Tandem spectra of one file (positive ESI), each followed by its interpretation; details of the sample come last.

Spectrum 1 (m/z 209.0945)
strong (>30%): 72.044 [C3H6NO+] 120.048 [C4H10NOS+ loss of C3H7NO2]
medium (5-30%): 192.068 [C7H14NO3S+ loss of NH3] 155.109 118.066 121.047 128.056 193.065 123.121 150.023 103.047 115.053 96.995 [CH5O3S+] 173.075 190.131 146.064 [C6H12NOS+ loss of CH5NO2] 180.976 79.058 99.044 [C5H7O2+] 115.007 122.028 120.080
Call: Best ion formula, uncertain: C7H17N2O3S+. Retention 520 s.

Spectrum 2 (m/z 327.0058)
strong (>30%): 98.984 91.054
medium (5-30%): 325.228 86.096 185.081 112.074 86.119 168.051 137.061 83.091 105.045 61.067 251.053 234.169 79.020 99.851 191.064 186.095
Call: Small ions: 91.054 C7H7+, 86.096 C5H12N+. Possible markers: 91.054 (benzyl or tropylium), 86.096 (leucine or isoleucine immonium). No formula scored well. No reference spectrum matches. Retention 774 s.

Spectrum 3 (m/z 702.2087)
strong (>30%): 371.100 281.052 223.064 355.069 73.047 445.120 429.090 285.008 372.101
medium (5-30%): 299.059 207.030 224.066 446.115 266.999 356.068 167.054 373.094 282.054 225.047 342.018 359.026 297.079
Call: No formula scored well. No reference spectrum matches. Retention 844 s.

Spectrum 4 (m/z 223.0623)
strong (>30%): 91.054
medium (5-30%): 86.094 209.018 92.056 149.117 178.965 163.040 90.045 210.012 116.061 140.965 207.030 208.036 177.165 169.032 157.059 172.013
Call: Small ions: 91.054 C7H7+. Possible markers: 91.054 (benzyl or tropylium). No formula scored well. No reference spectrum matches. Retention 852 s.

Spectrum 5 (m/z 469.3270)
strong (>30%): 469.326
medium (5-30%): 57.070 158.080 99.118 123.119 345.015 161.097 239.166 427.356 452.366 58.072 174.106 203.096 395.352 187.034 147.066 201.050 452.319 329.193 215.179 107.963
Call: Composition C28H46NaO4+; not identified further. This ion alone may not settle the call. Retention 955 s.

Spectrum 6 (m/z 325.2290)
strong (>30%): 91.054 [C7H7+ benzyl/tropylium] 233.163 [C14H21N2O+ loss of C7H8] 86.095 [C5H12N+]
medium (5-30%): 98.984 92.055 148.110 132.097 119.060 [C7H7N2+] 115.113 55.055 [C4H7+] 96.057 157.100 296.222 325.227 [C21H29N2O+ (precursor)] 234.165 185.082 289.129 161.130 234.953 84.079 215.025 250.113
Call: Likely Denatonium, CC[N+](CC)(CC(=O)Nc1c(C)cccc1C)Cc1ccccc1 (C21H29N2O, [M]+). Class: Carboxylic acids and derivatives. Retention 1018 s.
Possible structures for C21H29N2O [M]+ (probability): Denatonium, CC[N+](CC)(CC(=O)Nc1c(C)cccc1C)Cc1ccccc1 85%; something else 15%

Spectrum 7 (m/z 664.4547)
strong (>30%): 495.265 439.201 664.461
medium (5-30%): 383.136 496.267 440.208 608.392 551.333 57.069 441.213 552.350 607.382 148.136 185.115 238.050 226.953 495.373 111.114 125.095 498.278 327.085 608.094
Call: Likely Tris(2,4-di-tert-butylphenyl)phosphate, CC(C)(C)c1ccc(OP(=O)(Oc2ccc(C(C)(C)C)cc2C(C)(C)C)Oc2ccc(C(C)(C)C)cc2C(C)(C)C)c(C(C)(C)C)c1 (C42H63O4P, [M+H]+). Class: Organic phosphoric acids and derivatives. What was isolated is the M+1 isotope of that ion. Retention 1056 s.

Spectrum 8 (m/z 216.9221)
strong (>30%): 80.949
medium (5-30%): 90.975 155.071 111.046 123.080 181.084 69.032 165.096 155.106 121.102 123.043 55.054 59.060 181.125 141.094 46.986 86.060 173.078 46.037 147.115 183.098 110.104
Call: No formula scored well. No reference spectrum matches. Retention 1188 s.

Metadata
Acquired on: Bruker Daltonics maXis series
Sample metadata: run type: pooled QC; method: diluted 1:10 injection, positive mode
Title: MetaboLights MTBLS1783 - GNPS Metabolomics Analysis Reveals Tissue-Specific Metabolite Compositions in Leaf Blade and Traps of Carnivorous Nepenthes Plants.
